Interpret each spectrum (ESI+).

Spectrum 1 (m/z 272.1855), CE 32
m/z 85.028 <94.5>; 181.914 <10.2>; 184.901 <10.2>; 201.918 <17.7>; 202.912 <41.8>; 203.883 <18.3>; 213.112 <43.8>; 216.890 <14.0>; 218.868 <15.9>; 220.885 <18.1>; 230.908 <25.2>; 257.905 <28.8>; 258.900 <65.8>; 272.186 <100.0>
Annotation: Neutral losses: C3H9N to 213.112. Low-mass fragments fit 85.028 C4H5O2+. No formula scored well. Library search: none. The spectrum may be mixed. Elutes at 7.1 min.

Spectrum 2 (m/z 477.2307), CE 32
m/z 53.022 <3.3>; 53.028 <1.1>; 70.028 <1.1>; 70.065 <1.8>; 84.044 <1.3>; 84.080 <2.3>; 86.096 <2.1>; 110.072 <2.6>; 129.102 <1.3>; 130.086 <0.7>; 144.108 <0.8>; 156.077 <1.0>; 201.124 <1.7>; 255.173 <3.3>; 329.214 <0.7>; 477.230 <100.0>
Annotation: Low-mass fragments fit 156.077 C6H10N3O2+, 86.096 C5H12N+, 84.080 C5H10N+, 84.044 C4H6NO+, 70.065 C4H8N+, 70.028 C3H4NO+. No formula scored well. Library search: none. Elutes at 7.1 min.

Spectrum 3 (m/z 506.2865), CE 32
m/z 83.060 <2.2> "C4H7N2+"; 95.061 <3.7> "C5H7N2+"; 110.071 <40.2> "C5H8N3+"; 112.087 <2.6> "C5H10N3+"; 156.077 <15.3> "C6H10N3O2+"; 442.269 <3.3> "C25H36N3O4+ (CH2O2 + H2O lost)"; 460.281 <19.0> "C25H38N3O5+ (CH2O2 lost)"; 462.293 <2.0>; 488.277 <3.4> "C26H38N3O6+ (H2O lost)"; 506.287 <100.0> "C26H40N3O7+ precursor"
Annotation: C26H40N3O7+; most likely C26H39N3O7 as [M+H]+. No structure assigned. Elutes at 7.2 min.

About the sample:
Acquired on: Thermo Q Exactive HF-X Orbitrap
This injection: run type: pooled QC; material: Seminal plasma; chromatography: Reversed phase; Acquity UPLC HSS T3 C18 (100 x 2.1mm, 1.8um)
Project: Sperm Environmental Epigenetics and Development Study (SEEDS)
